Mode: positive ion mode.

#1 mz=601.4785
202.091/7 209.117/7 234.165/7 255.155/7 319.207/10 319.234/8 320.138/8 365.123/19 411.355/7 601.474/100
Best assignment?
Tentative composition C36H66NaO5+. This ion alone may not settle the call. Eluted at 9.5 min.

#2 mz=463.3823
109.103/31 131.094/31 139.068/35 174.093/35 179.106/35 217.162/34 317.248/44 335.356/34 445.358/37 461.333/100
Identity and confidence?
Tentative composition C29H51O4+. A better scan would help confirm this. Some main peaks are unassigned, so the spectrum may be mixed. Eluted at 8.5 min.

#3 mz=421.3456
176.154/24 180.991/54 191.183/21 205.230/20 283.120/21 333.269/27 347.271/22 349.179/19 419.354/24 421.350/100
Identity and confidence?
Tentative composition C30H45O+. A better scan would help confirm this. Some main peaks are unassigned, so the spectrum may be mixed. Eluted at 8.6 min.

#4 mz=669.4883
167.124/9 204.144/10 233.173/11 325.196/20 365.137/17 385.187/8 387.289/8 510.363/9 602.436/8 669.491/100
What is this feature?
Tentative composition C36H70NaO9+. This ion alone may not settle the call. Eluted at 9.1 min.

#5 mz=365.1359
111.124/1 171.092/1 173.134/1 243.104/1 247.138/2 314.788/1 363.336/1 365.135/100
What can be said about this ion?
Tentative composition C20H22NaO5+. This ion alone may not settle the call. Eluted at 8.9 min.

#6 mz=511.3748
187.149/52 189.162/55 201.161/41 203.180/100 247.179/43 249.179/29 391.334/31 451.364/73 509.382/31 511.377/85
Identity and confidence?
Composition C33H51O4+; not identified further. A better scan would help confirm this. Some main peaks are unassigned, so the spectrum may be mixed. Eluted at 8.0 min.

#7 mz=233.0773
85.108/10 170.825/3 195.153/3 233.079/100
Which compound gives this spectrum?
Composition C11H14NaO4+; not identified further. This ion alone may not settle the call. Eluted at 9.1 min.

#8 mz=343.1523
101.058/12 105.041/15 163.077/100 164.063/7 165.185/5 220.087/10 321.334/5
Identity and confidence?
Composition C20H23O5+; not identified further. A better scan would help confirm this. Some main peaks are unassigned, so the spectrum may be mixed. Eluted at 9.2 min.

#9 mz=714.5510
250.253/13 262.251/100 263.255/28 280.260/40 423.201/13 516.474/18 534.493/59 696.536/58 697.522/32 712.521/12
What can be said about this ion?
Probably HexCer 34:2;O3, C40H75NO9, as [M+H]+. Eluted at 8.5 min.
Fragment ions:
- 250.253: C17H32N+
- 262.251: C18H32N+
- 516.474: C34H62NO2+
- 534.493: C34H64NO3+
- 696.536: C40H74NO8+ (loss of H2O)
- 697.522: C40H73O9+ (loss of NH3)

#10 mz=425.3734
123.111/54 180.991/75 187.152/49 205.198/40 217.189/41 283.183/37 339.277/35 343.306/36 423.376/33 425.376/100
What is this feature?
Tentative composition C30H49O+. A better scan would help confirm this. Some main peaks are unassigned, so the spectrum may be mixed. Eluted at 8.4 min.

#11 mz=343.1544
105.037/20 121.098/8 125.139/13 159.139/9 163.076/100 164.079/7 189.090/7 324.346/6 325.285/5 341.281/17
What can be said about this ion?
Likely Di(propylene glycol) dibenzoate, CC(COCC(C)OC(=O)c1ccccc1)OC(=O)c1ccccc1 (C20H22O5, [M+H]+). Eluted at 8.0 min.
Chance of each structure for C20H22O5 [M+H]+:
- 0.83 Di(propylene glycol) dibenzoate, CC(COCC(C)OC(=O)c1ccccc1)OC(=O)c1ccccc1
- 0.17 none of these
Fragment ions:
- 163.076: C10H11O2+ (*CC(C)OC(=O)c1ccccc1)
- 189.090: C12H13O2+

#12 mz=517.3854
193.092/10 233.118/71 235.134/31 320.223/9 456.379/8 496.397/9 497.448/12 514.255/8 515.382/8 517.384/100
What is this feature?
Likely formula C30H54O5 ([M+Na]+, ion C30H54NaO5+). A better scan would help confirm this. Eluted at 8.8 min.
Fragment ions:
- 233.118: C14H17O3+
- 235.134: C14H19O3+

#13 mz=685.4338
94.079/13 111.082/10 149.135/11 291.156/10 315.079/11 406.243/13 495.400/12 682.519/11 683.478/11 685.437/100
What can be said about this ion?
Tentative composition C42H63NaO4P+. This ion alone may not settle the call. Eluted at 9.0 min.

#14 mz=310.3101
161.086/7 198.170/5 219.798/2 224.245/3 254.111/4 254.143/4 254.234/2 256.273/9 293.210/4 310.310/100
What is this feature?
Tentative composition C20H40NO+. A better scan would help confirm this. Eluted at 8.0 min.

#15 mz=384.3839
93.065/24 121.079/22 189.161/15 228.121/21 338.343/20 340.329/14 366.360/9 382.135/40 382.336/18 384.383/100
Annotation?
Tentative composition C24H50NO2+. A better scan would help confirm this. Eluted at 9.0 min.

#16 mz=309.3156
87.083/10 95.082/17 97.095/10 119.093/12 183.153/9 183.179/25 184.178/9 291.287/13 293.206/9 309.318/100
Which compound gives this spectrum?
Tentative composition C21H41O+. A better scan would help confirm this. Eluted at 8.9 min.

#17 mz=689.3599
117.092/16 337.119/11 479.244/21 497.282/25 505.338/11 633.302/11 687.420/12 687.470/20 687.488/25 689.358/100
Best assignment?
Losses from the precursor: C4H8 to 633.302. Eluted at 8.1 min.

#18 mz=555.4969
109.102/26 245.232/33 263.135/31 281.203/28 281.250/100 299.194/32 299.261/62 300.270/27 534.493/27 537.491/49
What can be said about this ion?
Tentative composition C34H67O5+. Some main peaks are unassigned, so the spectrum may be mixed. Eluted at 9.5 min.

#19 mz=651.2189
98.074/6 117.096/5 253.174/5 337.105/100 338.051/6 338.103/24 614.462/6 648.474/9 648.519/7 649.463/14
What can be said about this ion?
Composition C36H36NaO10+; not identified further. A better scan would help confirm this. Eluted at 8.7 min.

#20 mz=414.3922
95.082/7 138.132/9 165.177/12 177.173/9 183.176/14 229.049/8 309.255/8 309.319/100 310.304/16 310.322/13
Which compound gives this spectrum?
Likely formula C25H48O3 ([M+NH4]+, ion C25H52NO3+). A better scan would help confirm this. Eluted at 8.9 min.
Fragment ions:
- 183.176: C12H23O+
- 309.319: C21H41O+

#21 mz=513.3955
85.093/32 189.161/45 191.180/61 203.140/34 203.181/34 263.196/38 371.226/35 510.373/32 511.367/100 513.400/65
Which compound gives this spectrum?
Composition C33H53O4+; not identified further. A better scan would help confirm this. Some main peaks are unassigned, so the spectrum may be mixed. Eluted at 8.1 min.

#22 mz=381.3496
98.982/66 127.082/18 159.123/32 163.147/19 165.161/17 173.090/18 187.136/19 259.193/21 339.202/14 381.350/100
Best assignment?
Tentative composition C28H45+. A better scan would help confirm this. Some main peaks are unassigned, so the spectrum may be mixed. Eluted at 8.2 min.

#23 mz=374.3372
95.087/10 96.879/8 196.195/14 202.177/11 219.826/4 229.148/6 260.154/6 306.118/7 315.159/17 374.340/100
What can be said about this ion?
Tentative composition C25H44NO+. A better scan would help confirm this. Eluted at 8.3 min.

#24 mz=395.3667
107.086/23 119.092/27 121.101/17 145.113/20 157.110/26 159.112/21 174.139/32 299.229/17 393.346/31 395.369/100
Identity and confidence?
Tentative composition C29H47+. This spectrum alone may not be enough to confirm it. Some main peaks are unassigned, so the spectrum may be mixed. Eluted at 8.1 min.

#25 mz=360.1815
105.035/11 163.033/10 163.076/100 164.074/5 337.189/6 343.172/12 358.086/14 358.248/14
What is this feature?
Tentatively Di(propylene glycol) dibenzoate, CC(COCC(C)OC(=O)c1ccccc1)OC(=O)c1ccccc1 or a related isomer (C20H22O5, [M+NH4]+). Class: Benzene and substituted derivatives. A better scan would help confirm this. Eluted at 9.6 min.
Chance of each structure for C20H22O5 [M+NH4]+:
- 0.42 Di(propylene glycol) dibenzoate, CC(COCC(C)OC(=O)c1ccccc1)OC(=O)c1ccccc1
- 0.14 2-(2-benzoyloxypropoxy)propyl benzoate, CC(COC(=O)c1ccccc1)OCC(C)OC(=O)c1ccccc1
- 0.09 2-(1-benzoyloxypropan-2-yloxy)propyl benzoate, CC(COC(=O)c1ccccc1)OC(C)COC(=O)c1ccccc1
- 0.07 3-(3-benzoyloxypropoxy)propyl benzoate, O=C(OCCCOCCCOC(=O)c1ccccc1)c1ccccc1
- 0.28 none of these
Fragment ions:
- 105.035: C7H5O+
- 163.076: C10H11O2+

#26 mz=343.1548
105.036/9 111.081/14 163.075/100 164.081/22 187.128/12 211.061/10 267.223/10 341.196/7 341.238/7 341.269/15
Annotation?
[M+H]+ of C20H22O5; probably Di(propylene glycol) dibenzoate, CC(COCC(C)OC(=O)c1ccccc1)OC(=O)c1ccccc1 or a near isomer. Class: Benzene and substituted derivatives. A better scan would help confirm this. Eluted at 8.6 min.
Chance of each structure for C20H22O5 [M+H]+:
- 0.31 Di(propylene glycol) dibenzoate, CC(COCC(C)OC(=O)c1ccccc1)OC(=O)c1ccccc1
- 0.09 2-(2-benzoyloxypropoxy)propyl benzoate, CC(COC(=O)c1ccccc1)OCC(C)OC(=O)c1ccccc1
- 0.04 3-(3-benzoyloxypropoxy)propyl benzoate, O=C(OCCCOCCCOC(=O)c1ccccc1)c1ccccc1
- 0.03 2-(1-benzoyloxypropan-2-yloxy)propyl benzoate, CC(COC(=O)c1ccccc1)OC(C)COC(=O)c1ccccc1
- 0.53 none of these
Fragment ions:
- 111.081: C7H11O+
- 163.075: C10H11O2+
- 211.061: C10H11O5+

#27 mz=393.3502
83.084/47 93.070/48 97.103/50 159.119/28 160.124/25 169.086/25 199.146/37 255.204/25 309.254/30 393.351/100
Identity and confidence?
Tentative composition C29H45+. A better scan would help confirm this. Some main peaks are unassigned, so the spectrum may be mixed. Eluted at 8.1 min.

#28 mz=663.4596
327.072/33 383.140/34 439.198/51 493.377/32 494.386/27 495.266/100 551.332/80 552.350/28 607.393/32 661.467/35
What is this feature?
Composition C42H64O4P+; not identified further. A better scan would help confirm this. Eluted at 9.0 min.

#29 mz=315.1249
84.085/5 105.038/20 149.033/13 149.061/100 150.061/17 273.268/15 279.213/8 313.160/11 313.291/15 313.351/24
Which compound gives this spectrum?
Composition C18H19O5+; not identified further. A better scan would help confirm this. Some main peaks are unassigned, so the spectrum may be mixed. Eluted at 8.4 min.

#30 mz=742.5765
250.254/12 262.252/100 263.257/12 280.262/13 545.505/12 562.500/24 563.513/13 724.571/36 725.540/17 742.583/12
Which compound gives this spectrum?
Probably HexCer 36:2;O3, C42H79NO9, as [M+H]+. Eluted at 9.0 min.
Fragment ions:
- 250.254: C17H32N+
- 262.252: C18H32N+
- 280.262: C18H34NO+
- 545.505: C40H65+
- 563.513: C40H67O+
- 724.571: C42H78NO8+ (loss of H2O)
- 742.583: C42H80NO9+ (precursor)

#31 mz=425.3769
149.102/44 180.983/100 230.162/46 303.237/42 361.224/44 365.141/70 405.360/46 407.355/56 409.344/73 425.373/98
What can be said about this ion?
Tentative composition C30H49O+. A better scan would help confirm this. Some main peaks are unassigned, so the spectrum may be mixed. Eluted at 8.8 min.

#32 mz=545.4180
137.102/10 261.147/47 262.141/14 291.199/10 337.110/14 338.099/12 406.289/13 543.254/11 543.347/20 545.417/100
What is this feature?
Tentative composition C32H58NaO5+. This ion alone may not settle the call. Eluted at 9.0 min.

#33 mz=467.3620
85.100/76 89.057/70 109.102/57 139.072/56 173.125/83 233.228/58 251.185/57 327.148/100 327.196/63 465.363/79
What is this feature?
Small ions: 109.102 C8H13+, 85.100 C6H13+. Eluted at 8.3 min.

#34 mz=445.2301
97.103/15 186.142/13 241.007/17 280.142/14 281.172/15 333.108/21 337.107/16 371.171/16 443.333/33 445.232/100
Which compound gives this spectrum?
Tentative composition C20H39NaO7P+. A better scan would help confirm this. Eluted at 9.5 min.

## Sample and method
Sample origin: Homo sapiens
Instrument: maXis
Preparation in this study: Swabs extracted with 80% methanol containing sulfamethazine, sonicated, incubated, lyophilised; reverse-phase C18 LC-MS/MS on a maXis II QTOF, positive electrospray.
Sample: treatment: decomposition of donor body outdoors; method: reverse phase C18, positive ESI, maXis II; material: skin swab; clinical group: deceased; extract: 80% methanol
Study: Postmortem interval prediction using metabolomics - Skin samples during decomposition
